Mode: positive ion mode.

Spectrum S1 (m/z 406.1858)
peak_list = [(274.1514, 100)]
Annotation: Ion formula probably C21H28NO7+. Another ion of the same compound would help confirm this. Some main peaks are unassigned, so the spectrum may be mixed. Energy setting: 35.

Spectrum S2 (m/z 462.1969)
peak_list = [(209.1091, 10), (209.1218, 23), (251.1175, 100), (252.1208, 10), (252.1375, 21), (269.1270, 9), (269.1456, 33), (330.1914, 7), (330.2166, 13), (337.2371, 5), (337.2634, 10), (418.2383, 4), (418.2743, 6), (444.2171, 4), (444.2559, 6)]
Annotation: Ion formula probably C20H32NO11+. A better scan would help confirm this. Estimated probability 0.86. Energy setting: 35.
Assigned peaks: 252.1375 C17H18NO+; 330.1914 C16H28NO6+

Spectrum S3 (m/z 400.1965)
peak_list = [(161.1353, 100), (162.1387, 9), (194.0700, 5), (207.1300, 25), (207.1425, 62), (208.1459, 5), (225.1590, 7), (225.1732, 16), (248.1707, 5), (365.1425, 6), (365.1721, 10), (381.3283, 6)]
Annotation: Ion formula probably C19H30NO8+. Some main peaks are unassigned, so the spectrum may be mixed. Energy setting: 35.

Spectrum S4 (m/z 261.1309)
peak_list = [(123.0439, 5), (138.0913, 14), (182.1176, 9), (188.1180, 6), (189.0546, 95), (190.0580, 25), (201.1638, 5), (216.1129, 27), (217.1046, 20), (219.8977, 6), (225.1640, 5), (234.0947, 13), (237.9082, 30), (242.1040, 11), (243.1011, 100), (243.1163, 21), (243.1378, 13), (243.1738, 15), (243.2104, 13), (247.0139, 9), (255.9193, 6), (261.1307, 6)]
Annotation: Reads as calcium adduct ion (CaC13H21N2O+). Estimated probability 0.55. Energy setting: 35.

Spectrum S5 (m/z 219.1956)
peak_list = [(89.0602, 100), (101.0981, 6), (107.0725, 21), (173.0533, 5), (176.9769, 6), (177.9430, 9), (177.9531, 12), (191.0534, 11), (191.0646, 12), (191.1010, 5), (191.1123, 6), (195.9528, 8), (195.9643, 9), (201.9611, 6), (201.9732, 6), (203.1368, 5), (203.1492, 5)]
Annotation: Ion formula probably C12H27O3+. Estimated probability 0.59. Energy setting: 35.
Chance of each structure for C12H26O3 [M+H]+: 2-(2-octoxyethoxy)ethanol, CCCCCCCCOCCOCCO (0.10); 1-[2-(2-butoxyethoxy)ethoxy]butane, CCCCOCCOCCOCCCC (0.03); not listed (0.87)

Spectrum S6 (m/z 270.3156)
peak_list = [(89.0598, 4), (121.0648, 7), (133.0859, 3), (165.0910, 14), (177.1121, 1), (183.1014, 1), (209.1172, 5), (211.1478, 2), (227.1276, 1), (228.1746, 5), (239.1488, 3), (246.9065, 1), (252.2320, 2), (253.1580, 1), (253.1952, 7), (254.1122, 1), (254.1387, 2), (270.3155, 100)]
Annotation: Ion formula probably C18H40N+. Energy setting: 35.

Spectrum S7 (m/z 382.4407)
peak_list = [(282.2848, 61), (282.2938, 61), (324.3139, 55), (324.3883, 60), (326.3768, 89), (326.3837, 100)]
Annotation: Ion formula probably C26H56N+. Energy setting: 35.

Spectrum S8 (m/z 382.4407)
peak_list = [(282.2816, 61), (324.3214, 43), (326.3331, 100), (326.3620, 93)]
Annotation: Ion formula probably C26H56N+. Energy setting: 35.
